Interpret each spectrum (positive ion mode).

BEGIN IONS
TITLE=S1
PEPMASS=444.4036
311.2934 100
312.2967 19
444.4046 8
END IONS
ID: Ion formula probably C26H54NO4+. Retention 9.4 min.
Peak assignments: 444.4046 = precursor; 311.2934 = C20H39O2+
Possible structures for C26H54NO4 [M]+ (probability): CCCCCCCCCCCCCCCCCC(=O)OCC[N+](C)(C)CCOCCO (in silico): 11%; not listed: 89%

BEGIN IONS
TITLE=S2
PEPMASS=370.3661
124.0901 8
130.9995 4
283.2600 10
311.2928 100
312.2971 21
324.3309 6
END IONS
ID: Likely Choline stearate, CCCCCCCCCCCCCCCCCC(=O)OCC[N+](C)(C)C or a close isomer (C23H48NO2, [M]+). Likely class: Organonitrogen compounds. Retention 9.4 min.
Peak assignments: 311.2928 = C20H39O2+ loss of C3H9N; 283.2600 = C18H35O2+ loss of C5H13N
Possible structures for C23H48NO2 [M]+ (probability): Choline stearate, CCCCCCCCCCCCCCCCCC(=O)OCC[N+](C)(C)C: 76%; not listed: 24%

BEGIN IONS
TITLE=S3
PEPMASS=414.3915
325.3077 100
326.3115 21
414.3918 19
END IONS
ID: Ion C25H52NO3+, likely [M]+ of C25H52NO3; structure open. Retention 9.5 min.
Peak assignments: 414.3918 = precursor; 325.3077 = C21H41O2+ loss of C4H11NO
Possible structures for C25H52NO3 [M]+ (probability): CCCCCCCCCCCCCCCCCC(=O)OCCC[N+](C)(C)CCO (in silico): 11%; not listed: 89%

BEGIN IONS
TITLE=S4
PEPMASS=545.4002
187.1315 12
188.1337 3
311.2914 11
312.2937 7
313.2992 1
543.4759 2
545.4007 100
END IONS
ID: Tentatively CCCCCCCCCCCCCCOCCOCCOCCOCCOCCOCCOCCO or a related isomer (C28H58O8, [M+Na]+). This scan alone may not settle the call. Retention 9.6 min.
Peak assignments: 545.4007 = precursor; 311.2914 = C20H39O2+; 187.1315 = C10H19O3+
Possible structures for C28H58O8 [M+Na]+ (probability): CCCCCCCCCCCCCCOCCOCCOCCOCCOCCOCCOCCO: 69%; not listed: 31%

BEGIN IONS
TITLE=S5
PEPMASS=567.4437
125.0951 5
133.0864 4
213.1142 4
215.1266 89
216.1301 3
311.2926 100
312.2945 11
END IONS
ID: Ion formula probably C30H63O9+. This scan alone may not settle the call. Retention 9.6 min.
Peak assignments: 311.2926 = C20H39O2+; 215.1266 = C11H19O4+; 125.0951 = C8H13O+
Possible structures for C30H62O9 [M+H]+ (probability): CCCCCCCCCCCCCCOCCOCCOCCOCCOCCOCCOCCOCCO: 22%; not listed: 78%

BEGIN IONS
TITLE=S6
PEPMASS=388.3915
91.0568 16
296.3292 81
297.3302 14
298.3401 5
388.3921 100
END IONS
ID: Likely N-Benzyldimethylstearyl ammonium, CCCCCCCCCCCCCCCCCC[N+](C)(C)Cc1ccccc1 or a close isomer (C27H50N, [M]+). Likely class: Benzene and substituted derivatives. This scan alone may not settle the call. Retention 9.9 min.
Peak assignments: 388.3921 = precursor; 296.3292 = C20H42N+ loss of C7H8
Possible structures for C27H50N [M]+ (probability): N-Benzyldimethylstearyl ammonium, CCCCCCCCCCCCCCCCCC[N+](C)(C)Cc1ccccc1: 85%; not listed: 15%

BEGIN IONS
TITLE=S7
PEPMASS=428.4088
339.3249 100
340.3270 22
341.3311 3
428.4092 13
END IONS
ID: Ion C26H54NO3+, likely [M]+ of C26H54NO3; structure open. Retention 9.9 min.
Peak assignments: 428.4092 = precursor; 339.3249 = C22H43O2+ loss of C4H11NO
Possible structures for C26H54NO3 [M]+ (probability): CCCCCCCCCCCCCCCCCCCC(=O)OCC[N+](C)(C)CCO (in silico): 17%; not listed: 83%

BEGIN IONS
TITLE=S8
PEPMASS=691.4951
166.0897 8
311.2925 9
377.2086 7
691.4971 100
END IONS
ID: Ion C35H72NaO11+, likely [M+Na]+ of C35H72O11; structure open. This scan alone may not settle the call. Retention 10.0 min.
Peak assignments: 691.4971 = precursor; 311.2925 = C20H39O2+
Possible structures for C35H72O11 [M+Na]+ (probability): CCCCCCCCCCCCCCCOCCOCCOCCOCCOCCOCCOCCOCCOCCOCCO: 32%; CCCCCCCCCCCCCOCCOCCOCCOCCOCCOCCOCCOCCOCCOCCOCC: 6%; CCCCCCCCCCCCOCC(C)OCC(C)OCC(C)OCCOCCOCCOCCOCCOCCOCCO: 3%; not listed: 59%

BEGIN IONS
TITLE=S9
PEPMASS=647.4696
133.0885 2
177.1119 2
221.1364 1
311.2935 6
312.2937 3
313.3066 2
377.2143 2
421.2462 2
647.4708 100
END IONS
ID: Ion C33H68NaO10+, likely [M+Na]+ of C33H68O10; structure open. This scan alone may not settle the call. Retention 10.0 min.
Peak assignments: 647.4708 = precursor; 377.2143 = C16H34NaO8+; 313.3066 = C20H41O2+; 311.2935 = C20H39O2+; 221.1364 = C10H21O5+; 177.1119 = C8H17O4+
Possible structures for C33H68O10 [M+Na]+ (probability): CCCCCCCCCCCCCCCOCCOCCOCCOCCOCCOCCOCCOCCOCCO: 17%; CCCCCCCCCCCCOCC(C)OCC(C)OCC(C)OCCOCCOCCOCCOCCOCCO: 7%; CCCCCCCCCCCCCOCCOCCOCCOCCOCCOCCOCCOCCOCCOCC: 6%; not listed: 70%

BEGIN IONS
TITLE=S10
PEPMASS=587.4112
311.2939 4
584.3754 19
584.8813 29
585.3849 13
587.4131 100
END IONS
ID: Composition C30H60NaO9+; not identified further. Another ion of the same compound would help confirm this. Retention 10.1 min.

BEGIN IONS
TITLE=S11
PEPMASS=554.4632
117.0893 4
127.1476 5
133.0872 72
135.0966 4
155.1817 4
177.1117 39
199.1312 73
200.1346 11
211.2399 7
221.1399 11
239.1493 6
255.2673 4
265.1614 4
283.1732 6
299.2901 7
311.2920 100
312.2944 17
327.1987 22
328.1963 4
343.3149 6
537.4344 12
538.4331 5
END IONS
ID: Ion C29H64NO8+, likely [M+NH4]+ of C29H60O8; structure open. Likely class: Organooxygen compounds. This scan alone may not settle the call. Retention 10.1 min.
Peak assignments: 538.4331 = C28H60NO8+ loss of CH4; 537.4344 = C29H61O8+ loss of NH3; 328.1963 = C13H30NO8+; 327.1987 = C14H31O8+; 283.1732 = C12H27O7+; 255.2673 = C17H35O+; 239.1493 = C10H23O6+; 211.2399 = C15H31+; 199.1312 = C11H19O3+; 127.1476 = C9H19+; 117.0893 = C6H13O2+
Possible structures for C29H60O8 [M+NH4]+ (probability): CCCCCCCCCCCCCCCOCCOCCOCCOCCOCCOCCOCCO: 49%; not listed: 51%

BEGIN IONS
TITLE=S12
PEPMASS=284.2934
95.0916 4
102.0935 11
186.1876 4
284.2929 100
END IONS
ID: Ion formula probably C18H38NO+. Retention 10.4 min.

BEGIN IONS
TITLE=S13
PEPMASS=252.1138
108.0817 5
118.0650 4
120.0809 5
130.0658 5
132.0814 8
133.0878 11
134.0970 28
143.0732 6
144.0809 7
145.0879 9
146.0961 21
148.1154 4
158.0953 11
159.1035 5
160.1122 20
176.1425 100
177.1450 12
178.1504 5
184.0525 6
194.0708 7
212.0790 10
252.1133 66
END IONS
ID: Tentative formulas, best first: C14H19ClNO+ 0.33. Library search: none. Retention 14.2 min.

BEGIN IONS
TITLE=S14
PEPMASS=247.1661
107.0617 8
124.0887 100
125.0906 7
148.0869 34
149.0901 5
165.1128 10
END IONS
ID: Ion formula probably C12H19N6+. Retention 14.3 min.
Peak assignments: 165.1128 = C8H13N4+ loss of C4H6N2; 148.0869 = C8H10N3+ loss of C4H9N3; 124.0887 = C6H10N3+; 107.0617 = C6H7N2+

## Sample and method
Study organism: Homo sapiens
Instrument: maXis
Sample: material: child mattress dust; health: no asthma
Dataset: Mattress Dust
